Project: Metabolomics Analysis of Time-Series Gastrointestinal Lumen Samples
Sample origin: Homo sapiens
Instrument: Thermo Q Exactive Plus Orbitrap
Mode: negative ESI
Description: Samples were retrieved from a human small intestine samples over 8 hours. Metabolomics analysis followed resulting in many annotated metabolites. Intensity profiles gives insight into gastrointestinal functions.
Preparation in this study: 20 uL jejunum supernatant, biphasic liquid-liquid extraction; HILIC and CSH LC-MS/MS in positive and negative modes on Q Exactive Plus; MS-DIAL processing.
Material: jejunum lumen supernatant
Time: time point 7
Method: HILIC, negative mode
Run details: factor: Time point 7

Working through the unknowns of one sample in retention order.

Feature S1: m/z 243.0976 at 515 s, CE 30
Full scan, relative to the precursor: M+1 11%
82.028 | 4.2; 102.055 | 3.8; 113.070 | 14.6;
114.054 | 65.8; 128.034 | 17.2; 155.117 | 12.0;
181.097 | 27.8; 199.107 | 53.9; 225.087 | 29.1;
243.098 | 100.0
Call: [M-H]- of C10H16N2O5; a weak lead is Prolylglutamic acid, O=C(O)CCC(NC(=O)C1CCCN1)C(=O)O or something close to it. Likely class: Carboxylic acids and derivatives.
Ranked candidates for C10H16N2O5 [M-H]-: Prolylglutamic acid, O=C(O)CCC(NC(=O)C1CCCN1)C(=O)O: 0.60; not listed: 0.40

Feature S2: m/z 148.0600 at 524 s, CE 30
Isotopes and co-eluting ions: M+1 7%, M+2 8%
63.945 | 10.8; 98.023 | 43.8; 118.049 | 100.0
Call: C5H10NO4-; most likely C5H11NO4 as [M-H]-. No structure assigned.

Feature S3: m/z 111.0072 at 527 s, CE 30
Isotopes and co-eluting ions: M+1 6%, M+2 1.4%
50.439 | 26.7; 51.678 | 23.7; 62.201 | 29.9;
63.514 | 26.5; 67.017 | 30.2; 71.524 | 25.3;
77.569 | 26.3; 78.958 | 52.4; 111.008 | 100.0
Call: The ion is C5H3O3-. Possibly formed in the source. Much of the strong signal is not assigned to this ion.

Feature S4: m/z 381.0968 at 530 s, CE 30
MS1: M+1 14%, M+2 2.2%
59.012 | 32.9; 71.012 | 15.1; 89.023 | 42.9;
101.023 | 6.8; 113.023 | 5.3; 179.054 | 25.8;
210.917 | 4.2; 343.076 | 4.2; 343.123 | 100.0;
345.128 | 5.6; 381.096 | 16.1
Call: Tentative composition C12H22NaO12-. Another ion of the same compound would help confirm this.

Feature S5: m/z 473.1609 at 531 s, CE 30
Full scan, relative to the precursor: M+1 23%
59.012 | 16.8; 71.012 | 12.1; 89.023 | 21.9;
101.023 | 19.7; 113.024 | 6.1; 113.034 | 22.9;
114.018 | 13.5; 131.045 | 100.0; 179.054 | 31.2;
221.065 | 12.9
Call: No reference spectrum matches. No formula scored well. Fragments with one fitting formula: 114.018 C4H4NO3-, 89.023 C3H5O3-, 71.012 C3H3O2-, 59.012 C2H3O2-. Often a marker: 89.023 (lactate); isomers are possible.

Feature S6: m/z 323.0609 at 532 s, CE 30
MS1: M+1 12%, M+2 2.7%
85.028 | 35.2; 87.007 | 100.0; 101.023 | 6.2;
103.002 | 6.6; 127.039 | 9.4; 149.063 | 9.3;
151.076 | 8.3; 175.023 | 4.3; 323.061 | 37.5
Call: C11H15O11-; most likely C11H16O11 as [M-H]-. No structure assigned.

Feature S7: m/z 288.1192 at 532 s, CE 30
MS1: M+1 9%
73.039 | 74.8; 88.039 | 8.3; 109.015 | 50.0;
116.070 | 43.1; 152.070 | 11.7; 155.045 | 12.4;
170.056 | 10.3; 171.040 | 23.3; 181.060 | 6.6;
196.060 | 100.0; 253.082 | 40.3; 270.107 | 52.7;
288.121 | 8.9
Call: [M-H]- of C11H19N3O6; a weak lead is Asp-Gly-Val, CC(C)C(NC(=O)CNC(=O)C(N)CC(=O)O)C(=O)O or something close to it. Likely class: Polypeptides. A better scan would help confirm this.
Ranked candidates for C11H19N3O6 [M-H]-: Asp-Gly-Val, CC(C)C(NC(=O)CNC(=O)C(N)CC(=O)O)C(=O)O: 0.61; not listed: 0.39

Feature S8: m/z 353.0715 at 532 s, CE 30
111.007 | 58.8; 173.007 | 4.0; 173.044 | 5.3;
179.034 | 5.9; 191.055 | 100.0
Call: Tentative composition C12H17O12-. The spectrum may be mixed.

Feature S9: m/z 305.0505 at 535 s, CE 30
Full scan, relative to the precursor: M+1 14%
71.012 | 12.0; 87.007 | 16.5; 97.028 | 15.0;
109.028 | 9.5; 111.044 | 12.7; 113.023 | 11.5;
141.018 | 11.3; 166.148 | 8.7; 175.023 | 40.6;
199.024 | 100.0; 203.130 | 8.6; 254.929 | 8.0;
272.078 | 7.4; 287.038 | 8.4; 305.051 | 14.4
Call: Tentatively Quinic acid, O=C(O)C1(O)CC(O)C(O)C(O)C1 (C7H12O6, [M+CF3COO]-). Another ion of the same compound would help confirm this.

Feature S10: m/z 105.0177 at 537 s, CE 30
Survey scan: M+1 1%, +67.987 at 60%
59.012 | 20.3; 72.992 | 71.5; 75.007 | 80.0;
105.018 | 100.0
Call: Tentative composition C3H5O4-.

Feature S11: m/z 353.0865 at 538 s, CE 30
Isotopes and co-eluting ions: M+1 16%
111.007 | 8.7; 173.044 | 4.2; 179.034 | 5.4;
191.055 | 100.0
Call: Likely Chlorogenic Acid, O=C(C=Cc1ccc(O)c(O)c1)OC1CC(O)(C(=O)O)CC(O)C1O (C16H18O9, [M-H]-). Likely class: Cinnamic acids and derivatives.
Ranked candidates for C16H18O9 [M-H]-: Chlorogenic Acid, O=C(C=Cc1ccc(O)c(O)c1)OC1CC(O)(C(=O)O)CC(O)C1O: 0.82; Cryptochlorogenic acid, O=C(C=Cc1ccc(O)c(O)c1)OC1C(O)CC(O)(C(=O)O)CC1O: 0.04; not listed: 0.14

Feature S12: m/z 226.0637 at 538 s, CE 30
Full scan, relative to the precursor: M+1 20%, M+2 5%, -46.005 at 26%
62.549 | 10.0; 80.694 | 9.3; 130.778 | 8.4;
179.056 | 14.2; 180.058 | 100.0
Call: The ion is C7H13O8-. The selected precursor is its M+1 isotope peak.

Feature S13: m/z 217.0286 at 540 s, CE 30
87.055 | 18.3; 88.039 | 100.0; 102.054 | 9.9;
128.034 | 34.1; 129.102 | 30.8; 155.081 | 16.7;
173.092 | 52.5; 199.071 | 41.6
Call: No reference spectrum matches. No formula scored well. Fragments with one fitting formula: 102.054 C4H8NO2-, 88.039 C3H6NO2-, 87.055 C3H7N2O-. The spectrum may be mixed.

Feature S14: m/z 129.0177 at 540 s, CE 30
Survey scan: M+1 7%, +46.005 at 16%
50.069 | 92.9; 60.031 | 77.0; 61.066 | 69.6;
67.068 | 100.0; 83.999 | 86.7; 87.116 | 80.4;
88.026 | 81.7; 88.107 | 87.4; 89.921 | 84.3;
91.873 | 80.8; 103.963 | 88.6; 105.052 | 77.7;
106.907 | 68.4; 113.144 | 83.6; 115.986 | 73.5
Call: The ion is C5H5O4-. Possibly formed in the source. Much of the strong signal is not assigned to this ion.

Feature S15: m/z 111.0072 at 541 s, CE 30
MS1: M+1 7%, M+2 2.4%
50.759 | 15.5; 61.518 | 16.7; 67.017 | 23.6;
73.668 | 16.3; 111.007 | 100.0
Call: The ion is C5H3O3-. A better scan would help confirm this.

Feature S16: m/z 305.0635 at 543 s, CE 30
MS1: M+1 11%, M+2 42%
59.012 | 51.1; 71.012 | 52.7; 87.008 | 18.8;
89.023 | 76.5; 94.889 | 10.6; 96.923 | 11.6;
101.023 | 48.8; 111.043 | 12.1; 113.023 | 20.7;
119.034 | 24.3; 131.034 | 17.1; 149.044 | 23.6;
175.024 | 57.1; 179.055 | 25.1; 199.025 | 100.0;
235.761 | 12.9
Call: C9H18ClO9-; most likely C9H18O9 as [M+Cl]-. No structure assigned. A better scan would help confirm this.
